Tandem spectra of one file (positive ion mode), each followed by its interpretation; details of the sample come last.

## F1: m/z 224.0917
VERY STRONG (> 70 %):
224.0918 [precursor]
STRONG (30–70 %):
192.0656 [C10H10NO3+ (CH4O lost)]
MEDIUM (10–30 %):
206.0806 206.1167 210.0760 [C10H12NO4+ (CH2 lost)]
WEAK (≤ 10 %):
91.0547 [C7H7+] 113.9638 121.0844 134.0603 [C8H8NO+ (C3H6O3 lost)] 136.0758 [C8H10NO+ (C3H4O3 lost)] 137.0596 [C8H9O2+ (C3H5NO2 lost)] 163.0629 164.0704 [C9H10NO2+ (C2H4O2 lost)] 178.0862 [C10H12NO2+ (CH2O2 lost)] 179.0700 [C10H11O3+ (CH3NO lost)] 188.1070 196.0966 [C10H14NO3+ (CO lost)] 206.0450
Call: C11H14NO4+; most likely C11H13NO4 as [M+H]+. No structure assigned. Confidence 0.77. RT 2.7 min.

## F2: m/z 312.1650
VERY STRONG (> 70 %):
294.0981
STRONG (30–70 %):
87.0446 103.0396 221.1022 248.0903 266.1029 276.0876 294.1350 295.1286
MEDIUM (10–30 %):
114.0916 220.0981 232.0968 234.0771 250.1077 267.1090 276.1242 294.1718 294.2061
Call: Mass differences fit C2H7N to 267.1090, C3H9NO2 to 221.1022. By mass alone: 114.0916 C6H12NO+, 103.0396 C4H7O3+, 87.0446 C4H7O2+. RT 2.8 min.

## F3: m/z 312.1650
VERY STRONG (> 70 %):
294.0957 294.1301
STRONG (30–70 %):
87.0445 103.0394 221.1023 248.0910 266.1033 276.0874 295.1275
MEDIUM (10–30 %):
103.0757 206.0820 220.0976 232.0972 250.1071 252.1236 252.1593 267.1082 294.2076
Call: Mass differences fit C2H7N to 267.1082, C3H9NO2 to 221.1023. By mass alone: 103.0757 C5H11O2+, 103.0394 C4H7O3+, 87.0445 C4H7O2+. RT 2.7 min.

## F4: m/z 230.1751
VERY STRONG (> 70 %):
230.1744 [precursor]
STRONG (30–70 %):
212.1645 [C12H22NO2+ (H2O lost)]
MEDIUM (10–30 %):
194.1539 [C12H20NO+ (2 H2O lost)]
WEAK (≤ 10 %):
84.0448 [C4H6NO+] 86.0969 [C5H12N+] 93.0703 [C7H9+] 98.0603 [C5H8NO+] 114.0662 116.0710 [C5H10NO2+] 117.0739 156.1382 [C9H18NO+ (C3H6O2 lost)] 170.0815 170.1170 174.1117 184.0966 212.0910 212.1284 213.0754
Call: C12H24NO3+; most likely C12H23NO3 as [M+H]+. No structure assigned. Confidence 0.72. RT 2.7 min.

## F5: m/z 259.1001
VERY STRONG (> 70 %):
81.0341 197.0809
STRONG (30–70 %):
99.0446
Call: Formula candidates: C12H19O4S+ (87% of fragment height). Top candidate: [M+H]+ of C12H18O4S. If C12H19O4S+: fragments: 197.0809 C10H13O4+, 99.0446 C5H7O2+, 81.0341 C5H5O+. RT 2.6 min.

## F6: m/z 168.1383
VERY STRONG (> 70 %):
168.1383 [precursor]
WEAK (≤ 10 %):
84.9603 94.0655 [C6H8N+ (C4H10O lost)] 98.0606 [C5H8NO+ (C5H10 lost)] 102.9707 108.0447 112.0761 [C6H10NO+ (C4H8 lost)] 122.0603 122.0967 [C8H12N+ (C2H6O lost)] 123.1045 126.0552 126.0919 [C7H12NO+ (C3H6 lost)] 136.1122 [C9H14N+ (CH4O lost)] 140.0706 150.0546 150.0913 150.1278 [C10H16N+ (H2O lost)] 151.1357
Call: C10H18NO+; most likely C10H17NO as [M+H]+. No structure assigned. Confidence 0.82. RT 2.6 min.
Chance of each structure for C10H17NO [M+H]+: Buccoxime, CC12CCCC(C)(CC1)C2=NO, p=7%; CC1=CC(=NO)C(C(C)C)CC1, p=3%; something else, p=90%

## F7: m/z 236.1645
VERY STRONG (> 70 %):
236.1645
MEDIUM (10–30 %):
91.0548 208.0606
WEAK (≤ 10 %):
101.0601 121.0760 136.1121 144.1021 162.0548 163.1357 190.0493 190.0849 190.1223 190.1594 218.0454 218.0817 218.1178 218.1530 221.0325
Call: The ion is C14H22NO2+. RT 2.9 min.

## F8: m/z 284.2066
VERY STRONG (> 70 %):
103.0394 [C4H7O3+]
STRONG (30–70 %):
103.0758 [C5H11O2+] 221.1019
MEDIUM (10–30 %):
87.0446 [C4H7O2+] 89.0603 [C4H9O2+] 119.0705 [C5H11O3+] 133.0860 [C6H13O3+] 147.0652 [C6H11O4+] 191.0914 239.1490 [C10H23O6+ (C2H7N lost)]
WEAK (≤ 10 %):
135.1016 [C6H15O3+] 163.0965 267.1076
Call: Ion formula probably C12H30NO6+. Confidence 0.59. RT 2.7 min.

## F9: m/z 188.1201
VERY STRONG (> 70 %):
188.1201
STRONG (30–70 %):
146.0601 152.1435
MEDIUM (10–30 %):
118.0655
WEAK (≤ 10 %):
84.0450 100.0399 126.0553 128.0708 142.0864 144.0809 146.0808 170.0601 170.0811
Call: Ion formula probably C10H19ClN+. RT 2.9 min.

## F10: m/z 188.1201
VERY STRONG (> 70 %):
188.1201 [precursor]
STRONG (30–70 %):
152.1435 [C10H18N+ (HCl lost)]
MEDIUM (10–30 %):
146.0601
WEAK (≤ 10 %):
84.0450 111.0444 118.0654 124.1121 [C8H14N+ (C2H5Cl lost)] 126.0553 128.0707 144.0806 160.0749
Call: [M+H]+ of C10H18ClN; best candidate, uncertain: 1-(chloromethyl)-2,3,4,6,7,8,9,9a-octahydro-1H-quinolizine, ClCC1CCCN2CCCCC12. Confidence 0.62. RT 2.6 min.
Chance of each structure for C10H18ClN [M+H]+: 1-(chloromethyl)-2,3,4,6,7,8,9,9a-octahydro-1H-quinolizine, ClCC1CCCN2CCCCC12, p=62%; something else, p=38%

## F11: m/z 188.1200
VERY STRONG (> 70 %):
188.1201 [precursor]
STRONG (30–70 %):
152.1435 [C10H18N+ (HCl lost)]
MEDIUM (10–30 %):
146.0602
WEAK (≤ 10 %):
84.0450 118.0653 124.1123 [C8H14N+ (C2H5Cl lost)] 126.0554 142.0863 144.0808
Call: [M+H]+ of C10H18ClN; best candidate, uncertain: 1-(chloromethyl)-2,3,4,6,7,8,9,9a-octahydro-1H-quinolizine, ClCC1CCCN2CCCCC12. Confidence 0.63. RT 2.7 min.
Chance of each structure for C10H18ClN [M+H]+: 1-(chloromethyl)-2,3,4,6,7,8,9,9a-octahydro-1H-quinolizine, ClCC1CCCN2CCCCC12, p=63%; something else, p=37%

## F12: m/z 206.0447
VERY STRONG (> 70 %):
178.0499 [C9H8NO3+ (CO lost)] 206.0449 [precursor]
MEDIUM (10–30 %):
189.0743
WEAK (≤ 10 %):
132.0445 [C8H6NO+ (C2H2O3 lost)] 147.0636 188.1064
Call: [M+H]+ of C10H7NO4, probably xanthurenic acid, O=C(O)c1cc(O)c2cccc(O)c2n1. Confidence 0.72. RT 2.7 min.
Chance of each structure for C10H7NO4 [M+H]+: xanthurenic acid, O=C(O)c1cc(O)c2cccc(O)c2n1, p=72%; something else, p=28%

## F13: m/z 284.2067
VERY STRONG (> 70 %):
103.0395 [C4H7O3+] 239.1490 [C10H23O6+ (C2H7N lost)]
STRONG (30–70 %):
89.0603 [C4H9O2+] 103.0758 [C5H11O2+] 133.0861 [C6H13O3+] 221.1020
MEDIUM (10–30 %):
87.0447 [C4H7O2+] 119.0706 [C5H11O3+] 147.0653 [C6H11O4+] 191.0914
WEAK (≤ 10 %):
107.0708 [C4H11O3+] 135.1017 [C6H15O3+] 163.0965 177.1123 267.1080
Call: C12H30NO6+; most likely C12H26O6 as [M+NH4]+. No structure assigned. Confidence 0.90. RT 2.6 min.

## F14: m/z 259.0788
VERY STRONG (> 70 %):
81.0341 [C5H5O+] 197.0809
STRONG (30–70 %):
99.0445 [C5H7O2+] 259.0792 [precursor]
Call: C9H16NaO7+; most likely C9H16O7 as [M+Na]+. No structure assigned. Another ion of the same compound would help confirm this. Confidence 0.74. RT 2.9 min.

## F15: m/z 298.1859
VERY STRONG (> 70 %):
103.0395 [C4H7O3+] 253.1288 [C10H21O7+ (C2H7N lost)]
STRONG (30–70 %):
87.0445 [C4H7O2+] 89.0604 [C4H9O2+] 126.0552 131.0703 [C6H11O3+] 133.0865 [C6H13O3+] 136.0620 207.1236 [C9H19O5+ (C3H9NO2 lost)] 252.0876 280.0789 280.1190
MEDIUM (10–30 %):
186.1128 [C9H16NO3+] 234.1132 235.1151 262.1085 280.1917 281.1118
Call: The ion is C12H28NO7+. This scan alone may not settle the call. Confidence 0.94. RT 2.5 min.

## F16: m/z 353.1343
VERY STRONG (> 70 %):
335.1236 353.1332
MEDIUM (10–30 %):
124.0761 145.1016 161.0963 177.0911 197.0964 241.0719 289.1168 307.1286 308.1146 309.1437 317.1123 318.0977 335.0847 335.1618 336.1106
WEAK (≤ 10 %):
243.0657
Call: Mass differences fit H2O to 335.1236, H2O + NH3 to 318.0977, CH3NO to 308.1146, CH2O2 to 307.1286. By mass alone: 145.1016 C11H13+, 124.0761 C7H10NO+. RT 2.6 min.

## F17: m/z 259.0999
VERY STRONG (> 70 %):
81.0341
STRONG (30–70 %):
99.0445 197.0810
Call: Formula candidates: C12H19O4S+ (91% of fragment height). Top candidate: [M+H]+ of C12H18O4S. If C12H19O4S+: peaks explained: 197.0810 C10H13O4+, 99.0445 C5H7O2+, 81.0341 C5H5O+. RT 3.0 min.

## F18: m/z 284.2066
VERY STRONG (> 70 %):
103.0394 [C4H7O3+] 239.1491 [C10H23O6+ (C2H7N lost)]
STRONG (30–70 %):
89.0603 [C4H9O2+] 103.0758 [C5H11O2+] 133.0861 [C6H13O3+] 221.1021
MEDIUM (10–30 %):
87.0446 [C4H7O2+] 119.0706 [C5H11O3+] 147.0652 [C6H11O4+] 177.1124 266.1024
WEAK (≤ 10 %):
151.0968 [C6H15O4+] 191.0919 226.1438 248.0935 266.0669 266.1393 267.1068
Call: C12H30NO6+; most likely C12H26O6 as [M+NH4]+. No structure assigned. Confidence 0.90. RT 2.3 min.

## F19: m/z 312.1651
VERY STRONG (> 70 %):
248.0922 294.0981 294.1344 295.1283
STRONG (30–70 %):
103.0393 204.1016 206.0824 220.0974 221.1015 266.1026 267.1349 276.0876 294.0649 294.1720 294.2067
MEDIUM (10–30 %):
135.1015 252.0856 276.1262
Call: Ion formula probably C12H26NO8+. The call may need more than this one scan. RT 2.6 min.

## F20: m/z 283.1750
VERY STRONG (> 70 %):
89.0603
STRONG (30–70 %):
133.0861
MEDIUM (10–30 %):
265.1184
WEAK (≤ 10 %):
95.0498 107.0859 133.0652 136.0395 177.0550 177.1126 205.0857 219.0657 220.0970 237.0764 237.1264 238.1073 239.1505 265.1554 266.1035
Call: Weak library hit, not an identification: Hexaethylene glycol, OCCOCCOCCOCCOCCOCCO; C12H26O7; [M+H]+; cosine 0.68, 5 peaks. Formula candidates: C12H27O7+ (47% of fragment height). Top candidate: [M+H]+ of C12H26O7. If C12H27O7+: assigned ions: 239.1505 C10H23O6+, 177.1126 C8H17O4+, 133.0861 C6H13O3+, 133.0652 C9H9O+, 107.0859 C8H11+, 95.0498 C6H7O+, 89.0603 C4H9O2+. RT 2.8 min.

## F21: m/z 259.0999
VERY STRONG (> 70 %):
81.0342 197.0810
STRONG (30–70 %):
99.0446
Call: Formula candidates: C12H19O4S+ (89% of fragment height). Top candidate: [M+H]+ of C12H18O4S. If C12H19O4S+: assigned ions: 197.0810 C10H13O4+, 99.0446 C5H7O2+, 81.0342 C5H5O+. RT 2.8 min.

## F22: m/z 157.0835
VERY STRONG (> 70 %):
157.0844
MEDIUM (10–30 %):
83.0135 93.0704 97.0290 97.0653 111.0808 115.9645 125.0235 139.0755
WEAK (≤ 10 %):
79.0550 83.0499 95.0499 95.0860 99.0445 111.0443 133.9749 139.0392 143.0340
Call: By mass alone: 111.0443 C6H7O2+, 99.0445 C5H7O2+, 97.0290 C5H5O2+, 83.0499 C5H7O+, 83.0135 C4H3O2+. RT 2.6 min.

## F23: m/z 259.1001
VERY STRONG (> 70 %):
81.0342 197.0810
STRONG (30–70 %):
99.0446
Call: Formula candidates: C12H19O4S+ (93% of fragment height). Top candidate: [M+H]+ of C12H18O4S. If C12H19O4S+: main product ions: 197.0810 C10H13O4+, 99.0446 C5H7O2+, 81.0342 C5H5O+. RT 2.9 min.

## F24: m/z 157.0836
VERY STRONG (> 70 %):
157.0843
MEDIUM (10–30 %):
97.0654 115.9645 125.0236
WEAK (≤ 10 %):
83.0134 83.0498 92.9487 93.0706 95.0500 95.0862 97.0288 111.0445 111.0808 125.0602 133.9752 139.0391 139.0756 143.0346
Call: By mass alone: 111.0445 C6H7O2+, 97.0288 C5H5O2+, 83.0498 C5H7O+, 83.0134 C4H3O2+. RT 2.4 min.

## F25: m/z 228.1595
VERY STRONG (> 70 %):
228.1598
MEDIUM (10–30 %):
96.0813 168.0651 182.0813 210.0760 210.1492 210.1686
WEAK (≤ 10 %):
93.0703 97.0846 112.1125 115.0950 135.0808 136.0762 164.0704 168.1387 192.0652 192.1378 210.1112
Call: The ion is C12H22NO3+. RT 2.7 min.

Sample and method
Source given for the study: environmental samples
Mass spectrometer: Q Exactive
Preparation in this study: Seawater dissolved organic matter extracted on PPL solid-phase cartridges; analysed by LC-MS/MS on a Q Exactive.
Setting: coastal survey (SMART)
Material: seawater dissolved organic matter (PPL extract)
Extract: PPL solid phase extraction
Data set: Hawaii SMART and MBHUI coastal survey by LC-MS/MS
